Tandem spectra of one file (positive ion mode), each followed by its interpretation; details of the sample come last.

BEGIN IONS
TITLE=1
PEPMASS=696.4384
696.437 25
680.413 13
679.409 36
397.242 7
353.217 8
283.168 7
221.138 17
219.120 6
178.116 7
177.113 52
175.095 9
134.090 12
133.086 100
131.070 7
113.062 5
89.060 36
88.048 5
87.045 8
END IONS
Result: [M+NH4]+ of C30H62O16, probably HO-PEG15-OH, OCCOCCOCCOCCOCCOCCOCCOCCOCCOCCOCCOCCOCCOCCOCCO. Likely class: Organooxygen compounds. RT = 3.5 min.
Structure candidates for C30H62O16 [M+NH4]+, most likely first: HO-PEG15-OH, OCCOCCOCCOCCOCCOCCOCCOCCOCCOCCOCCOCCOCCOCCOCCO, p=0.73; other, p=0.27
Annotated peaks: 87.045: C4H7O2+; 89.060: C4H9O2+ (piece *CCOCCO); 131.070: C6H11O3+; 175.095: C8H15O4+; 283.168: C19H23O2+; 353.217: C16H33O8+ (piece *CCOCCOCCOCCOCCOCCOCCOCCO); 679.409: C30H63O16+ (NH3 lost); 696.437: precursor

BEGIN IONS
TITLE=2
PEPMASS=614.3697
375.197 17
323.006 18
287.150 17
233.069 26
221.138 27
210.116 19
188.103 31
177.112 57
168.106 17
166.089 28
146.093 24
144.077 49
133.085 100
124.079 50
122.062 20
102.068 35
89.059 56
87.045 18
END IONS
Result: Fragments with one fitting formula: 89.059 C4H9O2+, 87.045 C4H7O2+. No confident formula. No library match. RT = 4.5 min

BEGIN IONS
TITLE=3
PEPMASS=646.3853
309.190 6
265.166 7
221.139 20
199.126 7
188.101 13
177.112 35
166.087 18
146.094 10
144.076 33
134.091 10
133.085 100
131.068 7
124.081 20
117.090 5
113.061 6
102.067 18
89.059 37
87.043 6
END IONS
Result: Ion formula probably C32H56NO12+. The call may need more than this one scan. RT = 4.2 min.
Annotated peaks: 87.043: C4H7O2+; 89.059: C4H9O2+; 113.061: C6H9O2+; 117.090: C6H13O2+; 166.087: C9H12NO2+; 265.166: C12H25O6+; 309.190: C14H29O7+

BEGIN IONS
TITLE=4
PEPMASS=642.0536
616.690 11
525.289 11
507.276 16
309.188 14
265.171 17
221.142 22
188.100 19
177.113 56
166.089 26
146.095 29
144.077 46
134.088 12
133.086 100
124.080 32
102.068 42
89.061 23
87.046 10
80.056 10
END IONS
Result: Fragments with one fitting formula: 89.061 C4H9O2+, 87.046 C4H7O2+. No confident formula. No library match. RT = 4.5 min

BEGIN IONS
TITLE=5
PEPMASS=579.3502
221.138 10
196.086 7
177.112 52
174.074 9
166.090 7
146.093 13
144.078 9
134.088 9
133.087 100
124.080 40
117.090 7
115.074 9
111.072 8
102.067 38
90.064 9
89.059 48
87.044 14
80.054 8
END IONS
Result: Fragments with one fitting formula: 89.059 C4H9O2+, 87.044 C4H7O2+. No confident formula. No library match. RT = 4.5 min

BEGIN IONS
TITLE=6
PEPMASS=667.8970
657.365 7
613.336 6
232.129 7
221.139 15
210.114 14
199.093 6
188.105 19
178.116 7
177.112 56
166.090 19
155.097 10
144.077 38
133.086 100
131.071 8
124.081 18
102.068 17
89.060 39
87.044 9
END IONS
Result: Fragments with one fitting formula: 89.060 C4H9O2+, 87.044 C4H7O2+. No confident formula. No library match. RT = 4.2 min

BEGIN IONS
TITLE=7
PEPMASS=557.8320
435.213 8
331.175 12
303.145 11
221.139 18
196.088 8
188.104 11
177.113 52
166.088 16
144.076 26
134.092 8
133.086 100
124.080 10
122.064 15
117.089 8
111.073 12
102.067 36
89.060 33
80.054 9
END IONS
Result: Fragments with one fitting formula: 89.060 C4H9O2+. No confident formula. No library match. RT = 4.0 min

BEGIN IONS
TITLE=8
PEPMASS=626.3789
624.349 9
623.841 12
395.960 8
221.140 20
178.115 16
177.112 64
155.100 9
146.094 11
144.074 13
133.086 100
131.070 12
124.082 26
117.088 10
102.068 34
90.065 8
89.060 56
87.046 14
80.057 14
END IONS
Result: Fragments with one fitting formula: 89.060 C4H9O2+, 87.046 C4H7O2+. No confident formula. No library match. RT = 4.2 min

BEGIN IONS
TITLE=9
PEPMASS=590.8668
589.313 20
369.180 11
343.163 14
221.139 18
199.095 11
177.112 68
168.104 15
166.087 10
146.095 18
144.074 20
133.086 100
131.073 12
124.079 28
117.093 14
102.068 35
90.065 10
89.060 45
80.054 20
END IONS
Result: Fragments with one fitting formula: 117.093 C6H13O2+, 89.060 C4H9O2+. No confident formula. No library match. RT = 4.1 min

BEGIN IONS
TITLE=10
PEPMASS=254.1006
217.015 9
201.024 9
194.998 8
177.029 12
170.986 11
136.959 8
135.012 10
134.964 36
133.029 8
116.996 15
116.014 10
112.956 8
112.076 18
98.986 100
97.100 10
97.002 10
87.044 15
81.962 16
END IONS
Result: Fragments with one fitting formula: 97.100 C7H13+, 87.044 C4H7O2+. No confident formula. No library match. RT = 3.7 min

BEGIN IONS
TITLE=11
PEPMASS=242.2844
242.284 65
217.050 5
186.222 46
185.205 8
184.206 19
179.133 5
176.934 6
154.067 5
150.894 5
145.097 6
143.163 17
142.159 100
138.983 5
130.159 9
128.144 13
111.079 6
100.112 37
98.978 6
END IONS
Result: The ion is C16H36N+. Likely class: Organonitrogen compounds. This scan alone may not settle the call. RT = 4.7 min.
Annotated peaks: 100.112: C6H14N+ (C10H22 lost); 128.144: C8H18N+ (C8H18 lost); 130.159: C8H20N+ (C8H16 lost); 142.159: C9H20N+ (C7H16 lost); 184.206: C12H26N+ (C4H10 lost); 186.222: C12H28N+ (C4H8 lost); 242.284: precursor

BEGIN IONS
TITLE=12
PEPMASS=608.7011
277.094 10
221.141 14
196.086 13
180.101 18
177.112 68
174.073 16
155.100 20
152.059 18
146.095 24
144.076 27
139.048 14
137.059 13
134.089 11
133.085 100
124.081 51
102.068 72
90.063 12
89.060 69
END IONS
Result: Fragments with one fitting formula: 89.060 C4H9O2+. No confident formula. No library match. RT = 4.5 min

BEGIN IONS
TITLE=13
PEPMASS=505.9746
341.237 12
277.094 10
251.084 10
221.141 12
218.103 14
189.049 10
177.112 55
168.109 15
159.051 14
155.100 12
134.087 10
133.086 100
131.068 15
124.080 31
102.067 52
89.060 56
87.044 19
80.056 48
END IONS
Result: Fragments with one fitting formula: 89.060 C4H9O2+, 87.044 C4H7O2+. No confident formula. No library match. RT = 4.4 min

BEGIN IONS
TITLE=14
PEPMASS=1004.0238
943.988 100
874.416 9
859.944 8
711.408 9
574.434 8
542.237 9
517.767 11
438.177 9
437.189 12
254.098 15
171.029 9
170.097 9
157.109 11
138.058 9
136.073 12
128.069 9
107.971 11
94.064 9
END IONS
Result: Fragments with one fitting formula: 170.097 C12H12N+. No confident formula. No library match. RT = 5.9 min

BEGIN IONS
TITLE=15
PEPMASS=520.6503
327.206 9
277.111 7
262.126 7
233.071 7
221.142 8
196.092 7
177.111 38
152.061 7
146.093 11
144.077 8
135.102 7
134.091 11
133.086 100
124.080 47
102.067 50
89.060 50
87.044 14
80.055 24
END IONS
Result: Fragments with one fitting formula: 135.102 C6H15O3+, 89.060 C4H9O2+, 87.044 C4H7O2+. No confident formula. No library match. RT = 4.4 min

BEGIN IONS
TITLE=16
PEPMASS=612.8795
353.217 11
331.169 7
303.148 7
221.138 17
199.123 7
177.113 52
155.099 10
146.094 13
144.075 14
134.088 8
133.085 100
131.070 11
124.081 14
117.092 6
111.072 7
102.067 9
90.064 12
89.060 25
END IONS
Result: Fragments with one fitting formula: 144.075 C5H10N3O2+, 117.092 C6H13O2+, 89.060 C4H9O2+. No confident formula. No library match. RT = 4.1 min

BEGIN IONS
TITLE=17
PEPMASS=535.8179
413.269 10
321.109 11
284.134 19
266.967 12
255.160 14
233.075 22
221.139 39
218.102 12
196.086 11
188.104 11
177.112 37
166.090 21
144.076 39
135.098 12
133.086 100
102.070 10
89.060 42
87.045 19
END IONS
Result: Fragments with one fitting formula: 89.060 C4H9O2+, 87.045 C4H7O2+. No confident formula. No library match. RT = 4.0 min

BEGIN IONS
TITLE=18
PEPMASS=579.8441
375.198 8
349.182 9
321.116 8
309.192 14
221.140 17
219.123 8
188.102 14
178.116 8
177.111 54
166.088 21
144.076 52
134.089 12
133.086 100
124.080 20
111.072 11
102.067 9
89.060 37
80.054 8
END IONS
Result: Fragments with one fitting formula: 89.060 C4H9O2+. No confident formula. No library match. RT = 4.0 min

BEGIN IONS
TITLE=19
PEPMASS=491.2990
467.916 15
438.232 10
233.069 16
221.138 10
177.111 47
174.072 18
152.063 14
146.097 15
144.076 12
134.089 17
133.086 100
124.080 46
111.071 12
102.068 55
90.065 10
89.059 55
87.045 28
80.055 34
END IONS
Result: Fragments with one fitting formula: 146.097 C10H12N+, 144.076 C5H10N3O2+, 89.059 C4H9O2+, 87.045 C4H7O2+. No confident formula. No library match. RT = 4.3 min

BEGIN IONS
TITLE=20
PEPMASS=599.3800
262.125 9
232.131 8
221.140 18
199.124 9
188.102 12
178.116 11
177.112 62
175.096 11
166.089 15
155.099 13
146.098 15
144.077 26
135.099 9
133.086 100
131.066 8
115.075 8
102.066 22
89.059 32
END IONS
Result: Fragments with one fitting formula: 146.098 C10H12N+, 89.059 C4H9O2+. No confident formula. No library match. RT = 4.1 min

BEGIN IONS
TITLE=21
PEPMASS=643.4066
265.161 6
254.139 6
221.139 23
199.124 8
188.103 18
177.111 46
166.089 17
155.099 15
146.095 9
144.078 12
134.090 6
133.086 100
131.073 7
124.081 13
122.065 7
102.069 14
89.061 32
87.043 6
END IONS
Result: Fragments with one fitting formula: 89.061 C4H9O2+, 87.043 C4H7O2+. No confident formula. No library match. RT = 4.2 min

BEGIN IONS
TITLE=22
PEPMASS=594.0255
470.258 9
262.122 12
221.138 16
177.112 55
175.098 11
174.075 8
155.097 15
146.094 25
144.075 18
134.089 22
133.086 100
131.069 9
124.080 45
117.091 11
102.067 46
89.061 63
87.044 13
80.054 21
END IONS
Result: Fragments with one fitting formula: 89.061 C4H9O2+, 87.044 C4H7O2+. No confident formula. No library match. RT = 4.5 min

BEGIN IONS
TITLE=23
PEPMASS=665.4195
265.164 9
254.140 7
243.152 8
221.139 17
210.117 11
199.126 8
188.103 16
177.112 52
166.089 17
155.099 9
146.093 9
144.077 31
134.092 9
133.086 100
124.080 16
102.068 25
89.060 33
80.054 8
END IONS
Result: Fragments with one fitting formula: 89.060 C4H9O2+. No confident formula. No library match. RT = 4.2 min

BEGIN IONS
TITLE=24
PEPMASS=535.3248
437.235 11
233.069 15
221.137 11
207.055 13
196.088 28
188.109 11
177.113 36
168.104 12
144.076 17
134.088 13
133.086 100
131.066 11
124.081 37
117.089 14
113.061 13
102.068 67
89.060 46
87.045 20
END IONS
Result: Fragments with one fitting formula: 113.061 C6H9O2+, 89.060 C4H9O2+, 87.045 C4H7O2+. No confident formula. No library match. RT = 4.4 min

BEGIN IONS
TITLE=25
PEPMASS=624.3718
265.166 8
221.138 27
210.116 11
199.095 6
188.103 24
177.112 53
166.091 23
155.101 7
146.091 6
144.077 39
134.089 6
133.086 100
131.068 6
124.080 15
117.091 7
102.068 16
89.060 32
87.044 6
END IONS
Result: Fragments with one fitting formula: 146.091 C5H12N3O2+, 89.060 C4H9O2+, 87.044 C4H7O2+. No confident formula. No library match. RT = 4.1 min

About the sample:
Species: Homo sapiens
Instrument: maXis (Bruker Daltonics maXis series)
Preparation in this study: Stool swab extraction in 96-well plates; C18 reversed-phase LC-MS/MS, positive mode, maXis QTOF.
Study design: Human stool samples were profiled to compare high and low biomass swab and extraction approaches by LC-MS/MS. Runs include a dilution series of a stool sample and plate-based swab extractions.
Sample: material: human stool; dose: dilution factor 1000
Title: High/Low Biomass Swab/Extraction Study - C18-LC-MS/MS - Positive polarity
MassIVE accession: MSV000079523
